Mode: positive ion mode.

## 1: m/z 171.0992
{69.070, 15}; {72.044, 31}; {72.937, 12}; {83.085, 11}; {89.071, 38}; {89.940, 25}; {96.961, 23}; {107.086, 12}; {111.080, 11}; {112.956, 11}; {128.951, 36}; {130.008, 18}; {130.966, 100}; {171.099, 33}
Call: The ion is C7H16NaO3+. This ion alone may not settle the call. Much of the strong signal is not assigned to this ion. tR 9.3 min.

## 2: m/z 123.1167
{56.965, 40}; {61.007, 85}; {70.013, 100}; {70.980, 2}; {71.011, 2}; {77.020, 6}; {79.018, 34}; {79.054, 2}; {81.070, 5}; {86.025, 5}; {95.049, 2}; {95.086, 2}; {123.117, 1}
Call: Ion formula probably C9H15+. Possibly formed in the source. Much of the strong signal is not assigned to this ion. tR 9.3 min.

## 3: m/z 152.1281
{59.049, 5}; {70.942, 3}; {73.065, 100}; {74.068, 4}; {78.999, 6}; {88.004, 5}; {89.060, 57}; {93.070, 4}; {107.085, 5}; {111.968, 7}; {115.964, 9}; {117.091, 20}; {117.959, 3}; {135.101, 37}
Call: Tentatively 2-(2-Ethoxyethoxy)ethanol, CCOCCOCCO (C6H14O3, [M+NH4]+). Class: Organooxygen compounds. (p = 0.65). tR 9.3 min.
Ranked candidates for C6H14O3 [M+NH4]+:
2-(2-Ethoxyethoxy)ethanol, CCOCCOCCO: 65%
something else: 35%

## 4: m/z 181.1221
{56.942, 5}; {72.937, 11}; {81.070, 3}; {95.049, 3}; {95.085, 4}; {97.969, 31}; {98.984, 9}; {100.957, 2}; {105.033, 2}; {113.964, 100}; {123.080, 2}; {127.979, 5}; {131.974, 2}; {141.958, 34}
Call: Ion formula probably C11H17O2+. This spectrum alone may not be enough to confirm it. Much of the strong signal is not assigned to this ion. tR 9.4 min.

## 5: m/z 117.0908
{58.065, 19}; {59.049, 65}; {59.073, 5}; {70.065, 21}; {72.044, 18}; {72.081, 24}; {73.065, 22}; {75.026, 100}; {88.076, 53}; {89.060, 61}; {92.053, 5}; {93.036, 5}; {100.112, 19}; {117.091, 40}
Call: Possibly a dimer of the ion at 59.049. Neutral losses: C2H4 to 89.060. Small ions: 89.060 C4H9O2+, 88.076 C4H10NO+, 72.081 C4H10N+, 70.065 C4H8N+, 59.049 C3H7O+. Commonly read as 89.060 (polyethylene glycol unit), 70.065 (proline immonium), though other structures fit. tR 9.4 min.

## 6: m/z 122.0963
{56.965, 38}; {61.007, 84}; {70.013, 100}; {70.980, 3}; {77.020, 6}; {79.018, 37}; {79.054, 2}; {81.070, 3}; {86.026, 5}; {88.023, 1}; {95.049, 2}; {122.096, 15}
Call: Ion formula probably C8H12N+. This spectrum alone may not be enough to confirm it. Much of the strong signal is not assigned to this ion. tR 9.4 min.

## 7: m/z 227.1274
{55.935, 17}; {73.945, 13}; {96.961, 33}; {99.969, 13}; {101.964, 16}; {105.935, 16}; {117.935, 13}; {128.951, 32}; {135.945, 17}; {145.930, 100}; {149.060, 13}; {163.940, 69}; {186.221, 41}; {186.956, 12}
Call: Likely inorganic or metal-containing ion. (p = 0.80). tR 9.5 min.

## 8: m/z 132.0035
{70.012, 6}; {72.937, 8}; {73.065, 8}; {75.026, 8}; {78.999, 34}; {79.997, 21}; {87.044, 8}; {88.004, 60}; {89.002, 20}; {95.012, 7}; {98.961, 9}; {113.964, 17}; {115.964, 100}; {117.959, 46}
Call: Small ions: 95.012 C5H3O2+. tR 9.5 min.

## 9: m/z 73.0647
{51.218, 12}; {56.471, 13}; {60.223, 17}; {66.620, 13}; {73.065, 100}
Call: The ion is C4H9O+. A better scan would help confirm this. tR 9.5 min.

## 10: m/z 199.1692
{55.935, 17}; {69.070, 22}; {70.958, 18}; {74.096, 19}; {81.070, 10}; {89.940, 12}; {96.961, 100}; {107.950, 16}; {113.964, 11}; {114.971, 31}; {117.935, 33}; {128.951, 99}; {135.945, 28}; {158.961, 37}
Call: Ion formula probably C12H23O2+. Much of the strong signal is not assigned to this ion. tR 9.6 min.

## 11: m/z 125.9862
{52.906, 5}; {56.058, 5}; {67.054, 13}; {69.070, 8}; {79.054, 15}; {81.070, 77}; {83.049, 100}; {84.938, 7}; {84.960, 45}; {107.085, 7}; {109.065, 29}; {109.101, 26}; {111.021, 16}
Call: Unknown. tR 9.6 min.

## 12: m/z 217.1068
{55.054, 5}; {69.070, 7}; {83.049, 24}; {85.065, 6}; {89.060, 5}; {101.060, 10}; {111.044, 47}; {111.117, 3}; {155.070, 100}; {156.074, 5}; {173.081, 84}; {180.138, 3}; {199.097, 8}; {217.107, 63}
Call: Tentatively Lactone G (AA-DEG), O=C1CCCCC(=O)OCCOCCO1 (C10H16O5, [M+H]+). (p = 0.61). tR 9.6 min.
Ranked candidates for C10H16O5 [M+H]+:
Lactone G (AA-DEG), O=C1CCCCC(=O)OCCOCCO1: 61%
something else: 39%

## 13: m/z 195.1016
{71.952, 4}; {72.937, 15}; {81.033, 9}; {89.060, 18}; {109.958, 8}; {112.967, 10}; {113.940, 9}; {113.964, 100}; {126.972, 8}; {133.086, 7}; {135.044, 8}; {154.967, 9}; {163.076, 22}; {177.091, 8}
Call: Ion C11H15O3+, likely [M+H]+ of C11H14O3; structure open. Much of the strong signal is not assigned to this ion. tR 9.6 min.

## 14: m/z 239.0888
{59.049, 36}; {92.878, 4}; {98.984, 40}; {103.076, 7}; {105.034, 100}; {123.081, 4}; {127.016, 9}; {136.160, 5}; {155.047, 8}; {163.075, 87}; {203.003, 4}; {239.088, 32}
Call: Tentatively Lactone G (AA-DEG), O=C1CCCCC(=O)OCCOCCO1 (C10H16O5, [M+Na]+). This ion alone may not settle the call. (p = 0.58). tR 9.7 min.

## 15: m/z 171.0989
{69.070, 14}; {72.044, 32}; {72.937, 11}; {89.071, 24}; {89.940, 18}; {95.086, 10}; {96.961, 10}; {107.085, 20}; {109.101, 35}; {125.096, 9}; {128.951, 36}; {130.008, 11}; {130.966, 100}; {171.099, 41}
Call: The ion is C7H16NaO3+. This ion alone may not settle the call. Much of the strong signal is not assigned to this ion. tR 9.7 min.

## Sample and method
Listed for the study as a whole: Aspergillaceae sp., Meruliaceae sp.
Instrument: Q Exactive Plus
Sample metadata: material: surface swab of wetted wood coupon (microbial growth); extract: ethanol swab extract; method: reverse phase LC-MS/MS, Q Exactive Plus
Project: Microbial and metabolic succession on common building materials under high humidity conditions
